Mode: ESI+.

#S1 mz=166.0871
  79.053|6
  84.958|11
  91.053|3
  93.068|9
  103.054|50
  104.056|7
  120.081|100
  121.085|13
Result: Best ion formula, uncertain: C9H12NO2+. A better scan would help confirm this. Elutes at 1.7 min.
Candidates for C9H11NO2 [M+H]+, with the chance of each: Phenylalanine, NC(Cc1ccccc1)C(=O)O: 0.41; other: 0.59

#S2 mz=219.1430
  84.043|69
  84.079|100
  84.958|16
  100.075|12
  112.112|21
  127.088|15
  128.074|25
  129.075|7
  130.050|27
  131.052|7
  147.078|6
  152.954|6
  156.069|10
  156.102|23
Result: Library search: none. No confident formula. Elutes at 2.1 min.

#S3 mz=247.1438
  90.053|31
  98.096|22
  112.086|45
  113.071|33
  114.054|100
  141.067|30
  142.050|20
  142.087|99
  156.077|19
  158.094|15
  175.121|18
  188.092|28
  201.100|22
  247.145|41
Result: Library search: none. No confident formula. Low-mass fragments fit 98.096 C6H12N+. Elutes at 2.2 min.

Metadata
MS platform: maXis
Material: synthetic conjugated bile acid mixture (bile acids CA, CDCA, DCA, HDCA, UDCA, muricholic acids with amino acids)
Method: maXis Q-ToF LC-MS/MS
Run type: standard
Study: Synthetic Conjugated Bile Acid Mixtures qtof
Keywords: bile acids, synthesis, standards
